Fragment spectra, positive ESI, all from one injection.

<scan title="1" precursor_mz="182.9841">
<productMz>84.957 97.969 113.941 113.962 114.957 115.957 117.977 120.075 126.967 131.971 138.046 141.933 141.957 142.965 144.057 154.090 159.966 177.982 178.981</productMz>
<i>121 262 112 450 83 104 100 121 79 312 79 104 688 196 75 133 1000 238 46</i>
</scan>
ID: Likely inorganic or metal-containing ion. Eluted at 44 s.

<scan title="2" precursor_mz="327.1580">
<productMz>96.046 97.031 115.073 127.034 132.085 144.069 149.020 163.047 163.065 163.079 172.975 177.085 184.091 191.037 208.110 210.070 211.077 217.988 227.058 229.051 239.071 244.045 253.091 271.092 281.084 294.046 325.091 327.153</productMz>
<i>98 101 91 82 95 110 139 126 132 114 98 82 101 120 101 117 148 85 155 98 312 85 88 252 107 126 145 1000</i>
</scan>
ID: Best ion formula, uncertain: C20H23O4+. A better scan would help confirm this. Eluted at 43 s.

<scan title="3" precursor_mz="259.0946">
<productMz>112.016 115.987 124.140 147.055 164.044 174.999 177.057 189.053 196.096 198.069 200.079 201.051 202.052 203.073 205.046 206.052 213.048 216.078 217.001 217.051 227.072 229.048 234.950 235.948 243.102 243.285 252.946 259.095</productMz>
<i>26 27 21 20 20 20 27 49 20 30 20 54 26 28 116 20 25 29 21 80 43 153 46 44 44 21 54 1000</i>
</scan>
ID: C15H15O4+; most likely C15H14O4 as [M+H]+. No structure assigned. Eluted at 44 s.

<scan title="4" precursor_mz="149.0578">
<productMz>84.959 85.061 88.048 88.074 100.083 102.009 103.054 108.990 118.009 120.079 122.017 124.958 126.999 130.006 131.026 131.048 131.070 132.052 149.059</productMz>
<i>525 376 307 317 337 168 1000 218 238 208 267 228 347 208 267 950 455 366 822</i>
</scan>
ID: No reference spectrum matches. No formula scored well. Mass differences fit H2O to 131.048. Small ions: 88.074 C4H10NO+. Eluted at 48 s.

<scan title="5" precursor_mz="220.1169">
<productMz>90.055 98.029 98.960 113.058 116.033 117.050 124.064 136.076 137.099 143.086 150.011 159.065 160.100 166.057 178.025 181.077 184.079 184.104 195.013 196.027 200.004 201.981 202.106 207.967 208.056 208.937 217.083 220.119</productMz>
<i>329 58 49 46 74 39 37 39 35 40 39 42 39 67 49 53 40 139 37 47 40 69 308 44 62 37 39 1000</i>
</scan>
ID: [M+H]+ of C9H17NO5; best candidate, uncertain: pantothenic acid, CC(C)(CO)C(O)C(=O)NCCC(=O)O. Eluted at 67 s.

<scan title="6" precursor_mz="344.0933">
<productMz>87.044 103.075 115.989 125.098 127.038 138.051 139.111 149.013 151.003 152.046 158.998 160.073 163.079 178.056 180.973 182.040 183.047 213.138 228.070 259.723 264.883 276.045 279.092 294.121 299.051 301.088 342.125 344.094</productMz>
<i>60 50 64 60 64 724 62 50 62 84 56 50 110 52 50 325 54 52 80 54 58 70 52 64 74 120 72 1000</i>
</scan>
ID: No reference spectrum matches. No formula scored well. Mass differences fit HNCO to 301.088, C6H10O5 to 182.040. Small ions: 87.044 C4H7O2+. Eluted at 50 s.

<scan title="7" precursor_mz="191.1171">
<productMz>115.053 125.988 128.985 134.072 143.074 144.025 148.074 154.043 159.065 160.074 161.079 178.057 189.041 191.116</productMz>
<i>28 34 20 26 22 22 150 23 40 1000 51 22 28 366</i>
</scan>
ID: C11H15N2O+; most likely C11H14N2O as [M+H]+. No structure assigned. A better scan would help confirm this. Eluted at 49 s.
Possible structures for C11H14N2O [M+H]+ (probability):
- N-Methylserotonin, CNCCc1c[nH]c2ccc(O)cc12: 0.22
- Norpsilocin, CNCCc1c[nH]c2cccc(O)c12: 0.06
- alline, CN1CCC2(O)c3ccccc3NC12: 0.04
- other: 0.68
Peak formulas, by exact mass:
- 191.116 C11H15N2O+ precursor
- 160.074 C10H10NO+ (loss of CH5N)
- 148.074 C9H10NO+ (loss of C2H5N)

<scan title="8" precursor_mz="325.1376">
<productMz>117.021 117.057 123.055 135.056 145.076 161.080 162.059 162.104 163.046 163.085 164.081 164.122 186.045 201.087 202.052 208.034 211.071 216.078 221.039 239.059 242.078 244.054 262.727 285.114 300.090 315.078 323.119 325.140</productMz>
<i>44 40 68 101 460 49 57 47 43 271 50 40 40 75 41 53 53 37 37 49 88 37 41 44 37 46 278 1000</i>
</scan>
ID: C15H21N2O6+; most likely C15H20N2O6 as [M+H]+. No structure assigned. A better scan would help confirm this. Eluted at 54 s.
Possible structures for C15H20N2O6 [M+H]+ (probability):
- Cc1ccc2nc(COC3OC(CO)C(O)C(O)C3O)[nH]c2c1 (in silico): 0.11
- other: 0.89
Peak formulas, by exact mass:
- 325.140 C15H21N2O6+ precursor
- 242.078 C14H12NO3+ (loss of CH9NO3)
- 211.071 C9H11N2O4+
- 163.085 C9H11N2O+
- 161.080 C7H13O4+
- 145.076 C9H9N2+
- 135.056 C7H7N2O+
- 123.055 C6H7N2O+

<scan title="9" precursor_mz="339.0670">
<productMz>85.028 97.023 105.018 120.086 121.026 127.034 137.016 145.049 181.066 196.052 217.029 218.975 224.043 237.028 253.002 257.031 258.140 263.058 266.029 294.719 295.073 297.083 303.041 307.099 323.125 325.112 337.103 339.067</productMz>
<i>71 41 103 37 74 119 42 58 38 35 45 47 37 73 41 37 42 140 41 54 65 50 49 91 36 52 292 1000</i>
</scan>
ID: Best ion formula, uncertain: C13H16NaO9+. Another ion of the same compound would help confirm this. Eluted at 64 s.

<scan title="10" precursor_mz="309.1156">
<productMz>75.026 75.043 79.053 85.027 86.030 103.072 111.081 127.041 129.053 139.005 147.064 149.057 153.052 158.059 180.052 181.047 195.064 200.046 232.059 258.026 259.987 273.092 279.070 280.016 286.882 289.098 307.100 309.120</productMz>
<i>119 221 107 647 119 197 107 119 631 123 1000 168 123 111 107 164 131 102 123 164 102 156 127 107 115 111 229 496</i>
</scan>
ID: Best ion formula, uncertain: C12H21O9+. Eluted at 61 s.
Possible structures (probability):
- Neohesperidose, CC1OC(OC2C(O)OC(CO)C(O)C2O)C(O)C(O)C1O as [M+H-H2O]+: 0.24
- OCC1OC(OC2C3COC2C(O)CO3)C(O)C(O)C1O as [M+H]+: 0.07
- OCC1OC(C2C3COC(O3)C(O)C2O)C(O)C(O)C1O as [M+H]+: 0.04
- other: 0.65
Peak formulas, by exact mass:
- 279.070 C10H15O9+ (loss of C2H6)
- 273.092 C12H17O7+ (loss of 2 H2O)
- 195.064 C10H11O4+
- 181.047 C9H9O4+
- 153.052 C8H9O3+
- 149.057 C9H9O2+
- 147.064 C6H11O4+
- 129.053 C6H9O3+
- 111.081 C7H11O+
- 85.027 C4H5O2+
- 79.053 C6H7+
- 75.043 C3H7O2+

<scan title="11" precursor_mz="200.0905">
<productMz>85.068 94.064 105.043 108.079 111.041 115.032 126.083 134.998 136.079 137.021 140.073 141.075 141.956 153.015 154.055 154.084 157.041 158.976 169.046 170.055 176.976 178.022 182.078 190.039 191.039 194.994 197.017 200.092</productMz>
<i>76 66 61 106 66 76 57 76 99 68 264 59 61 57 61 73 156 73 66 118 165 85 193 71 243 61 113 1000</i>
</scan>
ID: Best ion formula, uncertain: C9H14NO4+. Eluted at 64 s.

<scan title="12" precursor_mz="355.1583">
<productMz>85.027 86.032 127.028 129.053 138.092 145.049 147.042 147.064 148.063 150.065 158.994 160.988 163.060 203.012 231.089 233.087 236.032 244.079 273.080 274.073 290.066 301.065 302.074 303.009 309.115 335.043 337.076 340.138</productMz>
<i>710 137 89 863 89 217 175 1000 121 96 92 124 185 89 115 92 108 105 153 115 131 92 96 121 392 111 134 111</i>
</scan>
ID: Best ion formula, uncertain: C14H27O10+. Eluted at 62 s.
Possible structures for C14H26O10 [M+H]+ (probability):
- Ethyl rutinoside, CCOC1OC(COC2OC(C)C(O)C(O)C2O)C(O)C(O)C1O: 0.32
- CCOC1OC(CO)C(O)CC1OC1OC(CO)C(O)C(O)C1O: 0.03
- CCOC1CC(O)C(OC2C(CO)OC(O)C(O)C2O)OC1CO: 0.03
- other: 0.62
Peak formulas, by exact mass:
- 309.115 C12H21O9+ (loss of C2H6O)
- 273.080 C8H17O10+ (loss of C6H10)
- 163.060 C6H11O5+
- 147.064 C6H11O4+
- 147.042 C9H7O2+
- 145.049 C6H9O4+
- 129.053 C6H9O3+
- 85.027 C4H5O2+

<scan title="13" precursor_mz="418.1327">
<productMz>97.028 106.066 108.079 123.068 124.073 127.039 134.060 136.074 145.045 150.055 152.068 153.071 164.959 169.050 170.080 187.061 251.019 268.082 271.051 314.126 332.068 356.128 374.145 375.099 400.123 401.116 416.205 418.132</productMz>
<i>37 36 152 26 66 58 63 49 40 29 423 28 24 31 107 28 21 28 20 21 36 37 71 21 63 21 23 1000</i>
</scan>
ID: Likely Cc1ncc(COC2OC(COC(=O)CC(=O)O)C(O)C(O)C2O)c(CO)c1O or a close isomer (C17H23NO11, [M+H]+). Class: Pyridines and derivatives. Eluted at 55 s.
Possible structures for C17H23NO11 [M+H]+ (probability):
- Cc1ncc(COC2OC(COC(=O)CC(=O)O)C(O)C(O)C2O)c(CO)c1O: 0.71
- other: 0.29
Peak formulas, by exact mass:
- 418.132 C17H24NO11+ precursor
- 400.123 C17H22NO10+ (loss of H2O)
- 374.145 C16H24NO9+ (loss of CO2)
- 268.082 C12H14NO6+
- 170.080 C8H12NO3+
- 169.050 C8H9O4+
- 152.068 C8H10NO2+
- 150.055 C8H8NO2+
- 136.074 C8H10NO+
- 134.060 C8H8NO+
- 127.039 C6H7O3+
- 124.073 C7H10NO+
- 108.079 C7H10N+
- 106.066 C7H8N+
- 97.028 C5H5O2+

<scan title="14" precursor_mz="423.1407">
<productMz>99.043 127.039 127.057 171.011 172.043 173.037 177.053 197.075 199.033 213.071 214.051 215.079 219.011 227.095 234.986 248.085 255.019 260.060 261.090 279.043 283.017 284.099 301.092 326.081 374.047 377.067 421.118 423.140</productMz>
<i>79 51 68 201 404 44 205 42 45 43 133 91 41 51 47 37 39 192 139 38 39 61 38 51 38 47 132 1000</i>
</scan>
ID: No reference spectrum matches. Tentative formulas, best first: C19H23N2O9+, score 0.08. Mass differences fit C6H10O5 to 261.090. Eluted at 42 s.

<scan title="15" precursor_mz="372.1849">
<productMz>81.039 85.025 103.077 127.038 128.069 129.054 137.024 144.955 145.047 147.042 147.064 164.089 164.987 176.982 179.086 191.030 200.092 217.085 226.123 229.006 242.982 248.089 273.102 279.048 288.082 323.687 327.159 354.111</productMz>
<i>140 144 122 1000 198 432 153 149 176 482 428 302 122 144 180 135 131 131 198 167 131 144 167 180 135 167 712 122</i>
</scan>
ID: C14H30NO10+; most likely C14H26O10 as [M+NH4]+. No structure assigned. A better scan would help confirm this. Eluted at 63 s.
Possible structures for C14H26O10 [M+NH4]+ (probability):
- Ethyl rutinoside, CCOC1OC(COC2OC(C)C(O)C(O)C2O)C(O)C(O)C1O: 0.12
- CCOC1OC(CO)C(O)C(O)C1OC1OC(C)C(O)C(O)C1O (in silico): 0.05
- other: 0.83
Peak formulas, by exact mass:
- 327.159 C13H27O9+ (loss of CH3NO)
- 200.092 C9H14NO4+
- 147.064 C6H11O4+
- 147.042 C9H7O2+
- 145.047 C6H9O4+
- 129.054 C6H9O3+
- 127.038 C6H7O3+

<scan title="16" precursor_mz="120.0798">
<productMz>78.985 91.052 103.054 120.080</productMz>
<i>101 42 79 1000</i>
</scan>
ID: Best ion formula, uncertain: C8H10N+. A better scan would help confirm this. Eluted at 50 s.
Peak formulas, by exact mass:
- 120.080 C8H10N+ precursor
- 103.054 C8H7+ (loss of NH3)
- 91.052 C7H7+ (loss of CH3N)

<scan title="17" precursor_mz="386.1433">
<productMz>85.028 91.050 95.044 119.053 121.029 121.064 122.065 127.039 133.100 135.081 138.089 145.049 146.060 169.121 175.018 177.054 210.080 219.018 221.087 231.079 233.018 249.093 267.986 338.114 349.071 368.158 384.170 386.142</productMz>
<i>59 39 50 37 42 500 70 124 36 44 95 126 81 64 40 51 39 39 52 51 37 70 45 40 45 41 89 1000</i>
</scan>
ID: C17H24NO9+; most likely C17H23NO9 as [M+H]+. No structure assigned. A better scan would help confirm this. Eluted at 66 s.
Possible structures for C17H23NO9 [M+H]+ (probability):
- NCCc1ccc(OC2OC(COC(=O)CC(=O)O)C(O)C(O)C2O)cc1 (in silico): 0.17
- other: 0.83
Peak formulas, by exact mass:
- 386.142 C17H24NO9+ precursor
- 249.093 C10H17O7+
- 177.054 C10H9O3+
- 169.121 C10H17O2+
- 146.060 C9H8NO+
- 145.049 C6H9O4+
- 138.089 C8H12NO+
- 135.081 C9H11O+
- 133.100 C10H13+
- 127.039 C6H7O3+
- 121.064 C8H9O+
- 121.029 C7H5O2+
- 85.028 C4H5O2+

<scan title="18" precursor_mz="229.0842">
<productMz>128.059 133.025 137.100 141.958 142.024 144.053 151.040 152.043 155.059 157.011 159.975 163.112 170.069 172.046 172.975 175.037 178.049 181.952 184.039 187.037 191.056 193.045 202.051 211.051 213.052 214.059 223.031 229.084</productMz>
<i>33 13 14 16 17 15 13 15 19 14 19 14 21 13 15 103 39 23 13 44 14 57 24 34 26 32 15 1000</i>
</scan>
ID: The ion is C14H13O3+. A better scan would help confirm this. Eluted at 58 s.

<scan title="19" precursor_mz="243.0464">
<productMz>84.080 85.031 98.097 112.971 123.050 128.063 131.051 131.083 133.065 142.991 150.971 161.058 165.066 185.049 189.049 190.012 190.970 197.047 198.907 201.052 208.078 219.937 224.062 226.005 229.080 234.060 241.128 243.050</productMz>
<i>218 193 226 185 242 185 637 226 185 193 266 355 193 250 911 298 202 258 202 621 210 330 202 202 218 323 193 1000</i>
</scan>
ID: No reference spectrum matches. No formula scored well. Eluted at 44 s.

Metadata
Organism: Citrus sinensis
Mass spectrometer: maXis 4G
Preparation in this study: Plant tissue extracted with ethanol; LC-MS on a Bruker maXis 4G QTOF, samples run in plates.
This injection: genotype: rootstock: Swingle; hlb disease rating: 5; material: Budwood; strain: Valencia
Dataset: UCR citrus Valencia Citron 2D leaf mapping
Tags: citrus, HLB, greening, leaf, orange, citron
